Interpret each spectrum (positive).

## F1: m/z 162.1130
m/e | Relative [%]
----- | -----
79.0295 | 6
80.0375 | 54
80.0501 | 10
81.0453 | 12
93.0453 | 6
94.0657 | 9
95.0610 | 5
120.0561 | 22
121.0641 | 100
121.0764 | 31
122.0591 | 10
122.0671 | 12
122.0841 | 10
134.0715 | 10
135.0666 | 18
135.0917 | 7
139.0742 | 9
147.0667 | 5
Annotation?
Composition C7H16NO3+; not identified further. This scan alone may not settle the call. It comes off at 10.5 min.

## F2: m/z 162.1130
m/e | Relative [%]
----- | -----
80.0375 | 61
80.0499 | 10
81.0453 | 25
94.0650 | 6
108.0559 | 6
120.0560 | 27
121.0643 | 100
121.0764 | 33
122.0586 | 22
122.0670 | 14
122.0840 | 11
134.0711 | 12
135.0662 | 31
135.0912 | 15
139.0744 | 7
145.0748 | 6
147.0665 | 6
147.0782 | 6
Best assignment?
Tentative composition C7H16NO3+. This scan alone may not settle the call. It comes off at 10.7 min.

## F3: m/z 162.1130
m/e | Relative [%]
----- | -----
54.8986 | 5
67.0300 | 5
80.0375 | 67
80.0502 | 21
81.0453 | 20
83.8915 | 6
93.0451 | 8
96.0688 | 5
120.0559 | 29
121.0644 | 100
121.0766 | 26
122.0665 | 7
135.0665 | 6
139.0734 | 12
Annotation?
Composition C7H16NO3+; not identified further. This scan alone may not settle the call. Much of the strong signal is not assigned to this ion. It comes off at 10.3 min.

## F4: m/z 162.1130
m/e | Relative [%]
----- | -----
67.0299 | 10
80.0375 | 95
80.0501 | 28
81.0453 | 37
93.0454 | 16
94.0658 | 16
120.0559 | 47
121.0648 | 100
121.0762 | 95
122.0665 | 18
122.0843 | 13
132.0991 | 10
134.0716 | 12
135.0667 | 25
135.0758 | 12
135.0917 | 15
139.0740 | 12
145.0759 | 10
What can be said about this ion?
Composition C7H16NO3+; not identified further. This scan alone may not settle the call. Much of the strong signal is not assigned to this ion. It comes off at 10.6 min.

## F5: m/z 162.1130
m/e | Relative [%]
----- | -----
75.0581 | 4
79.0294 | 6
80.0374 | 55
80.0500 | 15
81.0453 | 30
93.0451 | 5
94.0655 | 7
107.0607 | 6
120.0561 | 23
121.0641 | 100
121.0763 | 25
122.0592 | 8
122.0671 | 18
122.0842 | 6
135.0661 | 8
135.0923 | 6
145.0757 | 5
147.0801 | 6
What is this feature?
Composition C7H16NO3+; not identified further. This scan alone may not settle the call. Much of the strong signal is not assigned to this ion. It comes off at 10.4 min.

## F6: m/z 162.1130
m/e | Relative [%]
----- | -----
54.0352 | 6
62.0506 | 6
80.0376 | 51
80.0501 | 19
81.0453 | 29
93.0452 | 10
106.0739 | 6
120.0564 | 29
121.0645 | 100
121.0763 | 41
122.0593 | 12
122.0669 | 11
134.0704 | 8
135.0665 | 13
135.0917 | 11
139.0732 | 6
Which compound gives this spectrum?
Composition C7H16NO3+; not identified further. This scan alone may not settle the call. Much of the strong signal is not assigned to this ion. It comes off at 10.6 min.

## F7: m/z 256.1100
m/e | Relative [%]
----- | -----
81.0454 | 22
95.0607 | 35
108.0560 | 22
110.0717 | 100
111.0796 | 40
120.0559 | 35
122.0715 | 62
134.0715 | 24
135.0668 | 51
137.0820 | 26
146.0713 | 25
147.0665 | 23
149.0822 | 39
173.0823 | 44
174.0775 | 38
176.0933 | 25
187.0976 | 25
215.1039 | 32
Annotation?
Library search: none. Formula: undetermined. Low-mass fragments fit 95.0607 C5H7N2+, 81.0454 C4H5N2+. It comes off at 10.4 min.

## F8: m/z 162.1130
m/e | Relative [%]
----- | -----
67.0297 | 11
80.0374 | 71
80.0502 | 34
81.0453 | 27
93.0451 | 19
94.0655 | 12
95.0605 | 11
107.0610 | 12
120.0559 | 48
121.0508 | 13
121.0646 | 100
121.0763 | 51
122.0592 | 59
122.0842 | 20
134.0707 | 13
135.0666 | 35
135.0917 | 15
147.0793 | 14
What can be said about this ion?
Composition C7H16NO3+; not identified further. This scan alone may not settle the call. Much of the strong signal is not assigned to this ion. It comes off at 10.5 min.

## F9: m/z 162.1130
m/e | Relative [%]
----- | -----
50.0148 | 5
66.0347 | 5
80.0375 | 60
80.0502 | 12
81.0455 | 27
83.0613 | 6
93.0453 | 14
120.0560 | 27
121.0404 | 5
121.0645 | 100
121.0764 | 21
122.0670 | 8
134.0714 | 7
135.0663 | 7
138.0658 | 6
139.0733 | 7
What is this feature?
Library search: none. Formula: undetermined. Low-mass fragments fit 83.0613 C4H7N2+. It comes off at 10.3 min.

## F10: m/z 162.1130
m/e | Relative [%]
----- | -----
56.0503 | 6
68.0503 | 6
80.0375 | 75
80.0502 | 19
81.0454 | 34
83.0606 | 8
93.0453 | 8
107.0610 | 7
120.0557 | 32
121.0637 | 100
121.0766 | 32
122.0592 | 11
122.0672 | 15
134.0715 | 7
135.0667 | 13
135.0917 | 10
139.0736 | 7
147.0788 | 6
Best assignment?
Composition C7H16NO3+; not identified further. This scan alone may not settle the call. Much of the strong signal is not assigned to this ion. It comes off at 10.4 min.

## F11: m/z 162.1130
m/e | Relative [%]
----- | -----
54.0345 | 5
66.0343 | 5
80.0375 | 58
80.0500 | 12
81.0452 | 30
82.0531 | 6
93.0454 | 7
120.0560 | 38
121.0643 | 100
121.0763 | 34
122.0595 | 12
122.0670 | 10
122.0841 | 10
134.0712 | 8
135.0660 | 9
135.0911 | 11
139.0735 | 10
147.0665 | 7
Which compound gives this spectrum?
Composition C7H16NO3+; not identified further. This scan alone may not settle the call. Much of the strong signal is not assigned to this ion. It comes off at 10.4 min.

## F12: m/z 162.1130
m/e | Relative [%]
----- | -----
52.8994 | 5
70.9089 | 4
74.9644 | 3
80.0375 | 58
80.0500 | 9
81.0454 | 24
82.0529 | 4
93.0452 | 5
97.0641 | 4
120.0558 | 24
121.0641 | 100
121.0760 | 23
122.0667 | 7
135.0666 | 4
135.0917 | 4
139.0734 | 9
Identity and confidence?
Composition C7H16NO3+; not identified further. This scan alone may not settle the call. Much of the strong signal is not assigned to this ion. It comes off at 10.4 min.

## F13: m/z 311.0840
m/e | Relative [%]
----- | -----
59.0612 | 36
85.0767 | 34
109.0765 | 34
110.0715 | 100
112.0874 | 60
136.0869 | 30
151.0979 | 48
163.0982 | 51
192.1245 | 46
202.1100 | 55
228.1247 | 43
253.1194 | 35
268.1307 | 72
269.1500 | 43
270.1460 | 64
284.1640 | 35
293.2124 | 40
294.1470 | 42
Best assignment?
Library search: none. Formula: undetermined. Low-mass fragments fit 109.0765 C6H9N2+, 85.0767 C4H9N2+, 59.0612 C2H7N2+. It comes off at 10.4 min.

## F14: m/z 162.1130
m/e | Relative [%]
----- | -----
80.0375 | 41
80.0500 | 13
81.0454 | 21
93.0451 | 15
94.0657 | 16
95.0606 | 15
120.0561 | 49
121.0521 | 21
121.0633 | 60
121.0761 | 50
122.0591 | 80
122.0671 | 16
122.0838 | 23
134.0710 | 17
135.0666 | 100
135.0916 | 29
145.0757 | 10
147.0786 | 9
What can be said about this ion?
Composition C7H16NO3+; not identified further. This scan alone may not settle the call. It comes off at 10.5 min.

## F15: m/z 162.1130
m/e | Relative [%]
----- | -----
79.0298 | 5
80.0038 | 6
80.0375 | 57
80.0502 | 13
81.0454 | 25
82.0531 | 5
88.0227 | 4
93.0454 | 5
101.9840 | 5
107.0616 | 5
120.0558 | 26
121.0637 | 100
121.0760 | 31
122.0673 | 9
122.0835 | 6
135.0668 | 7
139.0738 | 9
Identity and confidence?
Composition C7H16NO3+; not identified further. This scan alone may not settle the call. Much of the strong signal is not assigned to this ion. It comes off at 10.6 min.

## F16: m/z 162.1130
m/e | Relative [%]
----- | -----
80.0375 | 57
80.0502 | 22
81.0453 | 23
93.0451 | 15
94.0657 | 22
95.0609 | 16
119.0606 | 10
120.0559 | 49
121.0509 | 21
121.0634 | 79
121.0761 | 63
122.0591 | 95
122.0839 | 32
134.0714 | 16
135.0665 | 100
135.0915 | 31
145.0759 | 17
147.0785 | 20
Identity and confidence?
Composition C7H16NO3+; not identified further. This scan alone may not settle the call. It comes off at 10.6 min.

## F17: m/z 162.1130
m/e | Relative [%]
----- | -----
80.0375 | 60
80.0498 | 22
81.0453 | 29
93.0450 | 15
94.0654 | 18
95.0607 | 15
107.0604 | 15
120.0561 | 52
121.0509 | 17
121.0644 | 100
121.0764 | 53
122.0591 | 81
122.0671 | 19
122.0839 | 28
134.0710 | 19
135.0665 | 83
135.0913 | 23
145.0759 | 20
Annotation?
Composition C7H16NO3+; not identified further. This scan alone may not settle the call. It comes off at 10.5 min.

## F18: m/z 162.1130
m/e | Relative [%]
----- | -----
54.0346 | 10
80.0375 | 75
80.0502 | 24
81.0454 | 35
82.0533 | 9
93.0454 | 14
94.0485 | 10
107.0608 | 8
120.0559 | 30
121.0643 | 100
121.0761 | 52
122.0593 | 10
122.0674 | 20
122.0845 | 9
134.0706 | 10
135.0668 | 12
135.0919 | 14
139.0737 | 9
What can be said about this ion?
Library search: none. Formula: undetermined. It comes off at 10.5 min.

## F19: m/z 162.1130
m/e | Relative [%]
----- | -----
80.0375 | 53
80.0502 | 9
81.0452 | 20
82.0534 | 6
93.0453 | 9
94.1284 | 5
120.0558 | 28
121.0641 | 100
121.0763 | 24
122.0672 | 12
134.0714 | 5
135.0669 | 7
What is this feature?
Composition C7H16NO3+; not identified further. This scan alone may not settle the call. Much of the strong signal is not assigned to this ion. It comes off at 10.4 min.

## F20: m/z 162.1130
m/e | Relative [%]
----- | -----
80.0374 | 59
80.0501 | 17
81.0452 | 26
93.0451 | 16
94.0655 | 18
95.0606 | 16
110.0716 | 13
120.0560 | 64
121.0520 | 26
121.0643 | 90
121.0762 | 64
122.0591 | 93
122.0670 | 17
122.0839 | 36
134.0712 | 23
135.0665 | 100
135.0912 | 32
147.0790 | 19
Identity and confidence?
Composition C7H16NO3+; not identified further. This scan alone may not settle the call. Much of the strong signal is not assigned to this ion. It comes off at 10.6 min.

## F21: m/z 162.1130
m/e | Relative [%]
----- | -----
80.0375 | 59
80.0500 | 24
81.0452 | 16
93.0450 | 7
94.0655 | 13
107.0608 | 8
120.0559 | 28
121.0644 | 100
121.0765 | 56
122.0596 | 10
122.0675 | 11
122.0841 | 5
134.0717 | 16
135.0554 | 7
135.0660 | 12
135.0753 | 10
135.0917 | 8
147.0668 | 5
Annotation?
Composition C7H16NO3+; not identified further. This scan alone may not settle the call. Much of the strong signal is not assigned to this ion. It comes off at 10.4 min.

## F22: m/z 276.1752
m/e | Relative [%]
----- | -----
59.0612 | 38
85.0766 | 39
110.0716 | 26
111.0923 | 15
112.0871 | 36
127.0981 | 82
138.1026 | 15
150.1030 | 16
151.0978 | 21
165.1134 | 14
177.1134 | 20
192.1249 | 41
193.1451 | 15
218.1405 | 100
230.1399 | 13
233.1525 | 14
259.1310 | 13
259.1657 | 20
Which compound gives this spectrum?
Composition C20H22N+; not identified further. This scan alone may not settle the call. Much of the strong signal is not assigned to this ion. It comes off at 10.6 min.

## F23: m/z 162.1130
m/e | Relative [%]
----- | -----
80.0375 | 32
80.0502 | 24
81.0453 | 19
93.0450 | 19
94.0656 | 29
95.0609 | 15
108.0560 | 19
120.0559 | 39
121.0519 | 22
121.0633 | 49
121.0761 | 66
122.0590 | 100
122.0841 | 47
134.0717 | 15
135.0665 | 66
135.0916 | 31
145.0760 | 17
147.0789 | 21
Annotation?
Composition C7H16NO3+; not identified further. This scan alone may not settle the call. Much of the strong signal is not assigned to this ion. It comes off at 10.4 min.

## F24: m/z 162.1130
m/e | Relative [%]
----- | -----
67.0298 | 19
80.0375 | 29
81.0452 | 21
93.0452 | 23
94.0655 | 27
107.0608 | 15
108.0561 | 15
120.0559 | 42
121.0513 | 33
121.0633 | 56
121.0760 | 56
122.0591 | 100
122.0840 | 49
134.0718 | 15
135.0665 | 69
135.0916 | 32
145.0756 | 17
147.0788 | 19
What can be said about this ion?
Composition C7H16NO3+; not identified further. This scan alone may not settle the call. Much of the strong signal is not assigned to this ion. It comes off at 10.5 min.

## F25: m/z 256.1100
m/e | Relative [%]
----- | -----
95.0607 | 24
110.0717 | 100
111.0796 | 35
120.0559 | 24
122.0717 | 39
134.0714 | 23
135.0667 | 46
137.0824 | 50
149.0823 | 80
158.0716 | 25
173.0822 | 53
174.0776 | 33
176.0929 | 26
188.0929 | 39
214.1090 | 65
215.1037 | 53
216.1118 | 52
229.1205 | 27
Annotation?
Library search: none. Formula: undetermined. Low-mass fragments fit 95.0607 C5H7N2+. It comes off at 10.6 min.

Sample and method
Source given for the study: chemicals
MS platform: Q Exactive Plus
Sample: time: 45 min; material: carnitine; setting: Glass surface; dose: 10 uM
Study: Swabbing Project Massive Documents data
